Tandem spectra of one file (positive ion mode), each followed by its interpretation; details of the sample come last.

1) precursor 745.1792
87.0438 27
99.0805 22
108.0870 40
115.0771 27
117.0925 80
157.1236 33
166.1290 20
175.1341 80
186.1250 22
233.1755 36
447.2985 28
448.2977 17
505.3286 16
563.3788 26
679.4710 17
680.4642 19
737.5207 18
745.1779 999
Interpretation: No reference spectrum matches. No formula scored well. By mass alone: 99.0805 C6H11O+, 87.0438 C4H7O2+. Elutes at 11.0 min.

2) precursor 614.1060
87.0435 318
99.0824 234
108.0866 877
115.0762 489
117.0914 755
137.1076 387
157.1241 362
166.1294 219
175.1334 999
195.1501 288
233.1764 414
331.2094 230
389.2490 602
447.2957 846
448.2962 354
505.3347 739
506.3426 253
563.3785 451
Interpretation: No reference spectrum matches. No formula scored well. By mass alone: 137.1076 C8H13N2+, 117.0914 C6H13O2+, 87.0435 C4H7O2+. Elutes at 10.8 min.

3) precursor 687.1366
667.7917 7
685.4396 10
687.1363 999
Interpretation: Reads as inorganic or metal-containing ion. A better scan would help confirm this. Estimated probability 0.75. Elutes at 11.6 min.

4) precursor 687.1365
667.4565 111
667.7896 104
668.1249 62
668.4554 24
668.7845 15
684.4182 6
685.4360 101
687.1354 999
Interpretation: Reads as inorganic or metal-containing ion. A better scan would help confirm this. Estimated probability 0.77. Elutes at 11.5 min.

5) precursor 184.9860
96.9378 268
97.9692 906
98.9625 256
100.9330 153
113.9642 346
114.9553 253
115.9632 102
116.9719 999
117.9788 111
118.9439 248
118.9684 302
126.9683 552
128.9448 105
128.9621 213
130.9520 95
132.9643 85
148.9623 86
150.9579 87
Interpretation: Reads as inorganic or metal-containing ion. Estimated probability 0.80. Elutes at 12.2 min.

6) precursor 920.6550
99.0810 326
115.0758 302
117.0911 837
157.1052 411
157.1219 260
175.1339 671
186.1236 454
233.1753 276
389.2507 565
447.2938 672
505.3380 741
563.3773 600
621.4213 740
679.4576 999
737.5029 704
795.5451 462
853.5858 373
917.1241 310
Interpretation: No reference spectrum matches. No formula scored well. By mass alone: 157.1219 C9H17O2+, 117.0911 C6H13O2+, 115.0758 C6H11O2+. Elutes at 10.8 min.

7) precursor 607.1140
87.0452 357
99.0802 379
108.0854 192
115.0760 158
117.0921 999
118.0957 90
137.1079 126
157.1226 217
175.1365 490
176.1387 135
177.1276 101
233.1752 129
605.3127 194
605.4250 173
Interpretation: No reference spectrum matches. No formula scored well. By mass alone: 157.1226 C9H17O2+, 99.0802 C6H11O+. Elutes at 10.8 min.

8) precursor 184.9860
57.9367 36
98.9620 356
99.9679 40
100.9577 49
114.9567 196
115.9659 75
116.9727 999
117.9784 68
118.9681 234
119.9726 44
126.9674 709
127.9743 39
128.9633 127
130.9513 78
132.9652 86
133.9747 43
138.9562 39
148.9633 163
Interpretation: Reads as inorganic or metal-containing ion. Estimated probability 0.80. Elutes at 11.2 min.

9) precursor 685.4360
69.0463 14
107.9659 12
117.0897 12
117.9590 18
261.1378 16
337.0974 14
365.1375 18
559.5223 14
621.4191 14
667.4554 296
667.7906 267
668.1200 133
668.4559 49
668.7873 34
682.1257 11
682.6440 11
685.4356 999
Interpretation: Best ion formula, uncertain: C42H63NaO4P+. This ion alone may not settle the call. Elutes at 11.4 min.

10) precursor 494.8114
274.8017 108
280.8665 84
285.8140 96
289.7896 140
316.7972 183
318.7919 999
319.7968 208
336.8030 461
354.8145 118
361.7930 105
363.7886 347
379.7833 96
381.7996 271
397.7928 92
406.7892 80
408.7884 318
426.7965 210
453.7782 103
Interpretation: Reads as inorganic or metal-containing ion. Estimated probability 0.80. Elutes at 10.9 min.

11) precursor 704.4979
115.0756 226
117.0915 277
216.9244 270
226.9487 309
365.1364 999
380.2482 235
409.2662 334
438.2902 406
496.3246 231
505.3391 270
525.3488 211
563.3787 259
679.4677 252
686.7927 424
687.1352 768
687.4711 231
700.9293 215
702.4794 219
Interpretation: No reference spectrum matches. No formula scored well. Precursor loses NH3 to 687.4711. By mass alone: 117.0915 C6H13O2+, 115.0756 C6H11O2+. Elutes at 12.0 min.

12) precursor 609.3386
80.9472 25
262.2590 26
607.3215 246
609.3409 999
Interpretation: Best ion formula, uncertain: C34H50NaO8+. A better scan would help confirm this. Elutes at 11.4 min.

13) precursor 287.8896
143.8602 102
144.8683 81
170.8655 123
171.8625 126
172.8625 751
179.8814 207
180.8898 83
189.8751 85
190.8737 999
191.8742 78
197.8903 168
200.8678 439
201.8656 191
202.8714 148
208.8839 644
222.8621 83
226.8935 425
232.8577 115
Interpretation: Reads as inorganic or metal-containing ion. Estimated probability 0.80. Elutes at 12.4 min.

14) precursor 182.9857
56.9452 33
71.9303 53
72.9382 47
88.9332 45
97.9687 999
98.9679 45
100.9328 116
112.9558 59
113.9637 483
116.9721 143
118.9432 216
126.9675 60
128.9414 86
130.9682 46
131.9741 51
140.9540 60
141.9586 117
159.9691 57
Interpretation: Reads as inorganic or metal-containing ion. Estimated probability 0.80. Elutes at 12.4 min.

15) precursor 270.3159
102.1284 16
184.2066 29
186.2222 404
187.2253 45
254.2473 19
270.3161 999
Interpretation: Best ion formula, uncertain: C18H40N+. A better scan would help confirm this. Estimated probability 0.82. Elutes at 12.2 min.
Peak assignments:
- 270.3161 C18H40N+ precursor
- 186.2222 C12H28N+ (C6H12 lost)
- 184.2066 C12H26N+ (C6H14 lost)

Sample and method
Species: Homo sapiens
Acquired on: maXis
Study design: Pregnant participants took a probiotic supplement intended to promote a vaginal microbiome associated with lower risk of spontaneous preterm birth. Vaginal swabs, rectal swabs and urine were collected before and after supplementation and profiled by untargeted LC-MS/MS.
Clinical group: pregnant
Method: C18 RP-UHPLC, positive, Bruker maXis Impact
Material: rectal swab
Treatment: after probiotic supplement
Project: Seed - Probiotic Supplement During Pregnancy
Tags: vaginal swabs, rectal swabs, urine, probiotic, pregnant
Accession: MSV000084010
